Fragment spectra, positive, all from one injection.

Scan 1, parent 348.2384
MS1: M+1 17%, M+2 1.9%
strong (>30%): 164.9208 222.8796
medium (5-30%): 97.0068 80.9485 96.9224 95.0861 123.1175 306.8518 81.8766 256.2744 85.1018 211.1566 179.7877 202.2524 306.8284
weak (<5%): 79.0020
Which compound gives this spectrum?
Ion formula probably C17H34NO6+. The call may need more than this one scan. Much of the strong signal is not assigned to this ion. Observed at 85 s. Energy setting: 27.5.

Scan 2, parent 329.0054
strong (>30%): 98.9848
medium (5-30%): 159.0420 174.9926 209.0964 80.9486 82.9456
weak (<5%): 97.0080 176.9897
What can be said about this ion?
Ion formula probably C9H19Cl3O4P+. The selected precursor is its M+2 isotope peak. The spectrum may be mixed. Observed at 86 s. Energy setting: 27.5.

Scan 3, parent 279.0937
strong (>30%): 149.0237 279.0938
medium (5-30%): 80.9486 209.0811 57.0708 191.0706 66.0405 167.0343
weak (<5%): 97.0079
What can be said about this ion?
Ion formula probably C18H16OP+. This scan alone may not settle the call. Much of the strong signal is not assigned to this ion. The spectrum may be mixed. Observed at 81 s. Energy setting: 27.5.

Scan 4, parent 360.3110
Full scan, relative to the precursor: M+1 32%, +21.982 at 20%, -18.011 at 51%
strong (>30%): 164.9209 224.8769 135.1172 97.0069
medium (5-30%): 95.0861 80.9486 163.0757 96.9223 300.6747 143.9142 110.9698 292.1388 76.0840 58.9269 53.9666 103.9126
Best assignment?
Low-mass fragments fit 135.1172 C10H15+, 95.0861 C7H11+. Observed at 84 s. Energy setting: 27.5.

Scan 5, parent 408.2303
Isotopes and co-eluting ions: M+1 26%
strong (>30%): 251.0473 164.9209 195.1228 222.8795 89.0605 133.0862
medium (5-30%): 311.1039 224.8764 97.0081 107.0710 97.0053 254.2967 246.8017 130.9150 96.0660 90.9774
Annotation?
Low-mass fragments fit 133.0862 C6H13O3+, 107.0710 C4H11O3+. Observed at 88 s. Energy setting: 27.5.

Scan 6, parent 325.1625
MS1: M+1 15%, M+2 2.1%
strong (>30%): 215.1282 [C11H19O4+] 237.1107 [C11H18NaO4+ (loss of C4H8O2)] 325.1627 [precursor] 80.9486 71.0499 [C4H7O+]
medium (5-30%): 97.0068 179.0860 82.9456 127.0369 [C4H8NaO3+] 89.0605 [C4H9O2+] 209.1178 [C12H17O3+] 207.1163 57.0707 [C4H9+] 111.1174 [C8H15+] 318.0959 198.0267 198.8620 83.0863 [C6H11+]
weak (<5%): 221.1515 [C12H22NaO2+] 100.9867 [C3HO4+] 205.8344 59.0500 [C3H7O+]
Best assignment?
[M+Na]+ of C15H26O6, probably Tributyrin (C4:0), CCCC(=O)OCC(COC(=O)CCC)OC(=O)CCC. Likely class: Glycerolipids. Observed at 85 s. Energy setting: 27.5.
Ranked candidates for C15H26O6 [M+Na]+: Tributyrin (C4:0), CCCC(=O)OCC(COC(=O)CCC)OC(=O)CCC, p=0.83; 1,1-di(butanoyloxy)propyl butanoate, CCCC(=O)OC(CC)(OC(=O)CCC)OC(=O)CCC, p=0.04; 2,3-bis(2-methylpropanoyloxy)propyl 2-methylpropanoate, CC(C)C(=O)OCC(COC(=O)C(C)C)OC(=O)C(C)C, p=0.03; not listed, p=0.10

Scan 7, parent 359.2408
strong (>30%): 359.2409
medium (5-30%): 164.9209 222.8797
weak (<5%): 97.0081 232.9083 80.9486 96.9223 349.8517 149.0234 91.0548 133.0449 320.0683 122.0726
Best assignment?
Composition C17H36NaO6+; not identified further. This ion alone may not settle the call. The spectrum may be mixed. Observed at 81 s. Energy setting: 27.5.

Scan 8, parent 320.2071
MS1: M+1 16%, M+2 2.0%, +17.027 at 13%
strong (>30%): 215.1282 [C11H19O4+] 71.0500 [C4H7O+]
medium (5-30%): 89.0604 [C4H9O2+] 111.1174 [C8H15+]
weak (<5%): 66.0789
Which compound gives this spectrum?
[M+NH4]+ of C15H26O6, probably Tributyrin (C4:0), CCCC(=O)OCC(COC(=O)CCC)OC(=O)CCC. Observed at 85 s. Energy setting: 27.5.
Ranked candidates for C15H26O6 [M+NH4]+: Tributyrin (C4:0), CCCC(=O)OCC(COC(=O)CCC)OC(=O)CCC, p=0.80; 2,3-bis(2-methylpropanoyloxy)propyl 2-methylpropanoate, CC(C)C(=O)OCC(COC(=O)C(C)C)OC(=O)C(C)C, p=0.04; not listed, p=0.16

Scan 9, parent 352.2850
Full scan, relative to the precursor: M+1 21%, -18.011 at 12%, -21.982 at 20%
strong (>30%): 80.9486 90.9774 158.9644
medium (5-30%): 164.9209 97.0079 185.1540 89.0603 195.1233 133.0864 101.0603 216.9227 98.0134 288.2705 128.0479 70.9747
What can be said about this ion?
Low-mass fragments fit 133.0864 C6H13O3+, 101.0603 C5H9O2+, 89.0603 C4H9O2+. Observed at 86 s. Energy setting: 27.5.

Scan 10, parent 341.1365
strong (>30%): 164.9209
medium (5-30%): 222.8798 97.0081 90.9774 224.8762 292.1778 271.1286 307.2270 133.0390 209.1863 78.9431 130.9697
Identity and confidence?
Composition C15H26KO6+; not identified further. This ion alone may not settle the call. Much of the strong signal is not assigned to this ion. The spectrum may be mixed. Observed at 86 s. Energy setting: 27.5.

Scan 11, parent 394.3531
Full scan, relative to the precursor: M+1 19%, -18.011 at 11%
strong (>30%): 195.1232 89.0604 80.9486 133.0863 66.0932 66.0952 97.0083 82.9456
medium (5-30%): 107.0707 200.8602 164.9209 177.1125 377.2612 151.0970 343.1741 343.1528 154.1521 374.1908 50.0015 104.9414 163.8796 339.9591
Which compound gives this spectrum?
Ion formula probably C21H48NO5+. The call may need more than this one scan. Much of the strong signal is not assigned to this ion. Observed at 81 s. Energy setting: 27.5.

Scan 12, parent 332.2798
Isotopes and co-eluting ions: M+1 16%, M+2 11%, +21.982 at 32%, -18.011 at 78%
strong (>30%): 135.1171 [C10H15+] 80.9485 95.0862 [C7H11+] 191.1799 153.1277 [C10H17O+]
medium (5-30%): 149.0600 175.0160 109.1016 [C8H13+] 121.1016 [C9H13+] 107.0860 [C8H11+] 83.0863 [C6H11+] 57.0707 [C4H9+] 97.0076 98.9847 93.0706 [C7H9+] 209.1901 176.0196 90.9772 149.1329 [C11H17+] 69.0707 [C5H9+] 159.0421 276.0734
What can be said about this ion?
Likely formula C18H34O4 ([M+NH4]+, ion C18H38NO4+). Observed at 83 s. Energy setting: 27.5.

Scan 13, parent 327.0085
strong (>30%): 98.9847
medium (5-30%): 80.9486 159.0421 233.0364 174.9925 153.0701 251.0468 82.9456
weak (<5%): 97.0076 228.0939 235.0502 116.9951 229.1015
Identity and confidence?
Ion formula probably C9H19Cl3O4P+. The spectrum may be mixed. Observed at 86 s. Energy setting: 27.5.

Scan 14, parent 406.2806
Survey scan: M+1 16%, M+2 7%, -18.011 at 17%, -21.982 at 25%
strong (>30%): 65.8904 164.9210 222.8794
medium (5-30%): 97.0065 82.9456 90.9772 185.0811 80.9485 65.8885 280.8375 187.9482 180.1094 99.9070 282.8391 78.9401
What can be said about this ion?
Ion formula probably C20H40NO7+. Much of the strong signal is not assigned to this ion. Observed at 88 s. Energy setting: 27.5.

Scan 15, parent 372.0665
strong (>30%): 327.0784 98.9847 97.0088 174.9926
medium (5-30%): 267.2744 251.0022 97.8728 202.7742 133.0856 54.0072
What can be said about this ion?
Likely inorganic or metal-containing ion. This scan alone may not settle the call. The spectrum may be mixed. Observed at 87 s. Energy setting: 27.5.

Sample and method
Species: Homo sapiens
MS platform: Thermo Q Exactive Orbitrap
Strain: TERT-hWA
Time: day 0
Material: Adipocyte spheroids
Treatment: adipogenic differentiation cocktail
Extract: ACN phase
Method: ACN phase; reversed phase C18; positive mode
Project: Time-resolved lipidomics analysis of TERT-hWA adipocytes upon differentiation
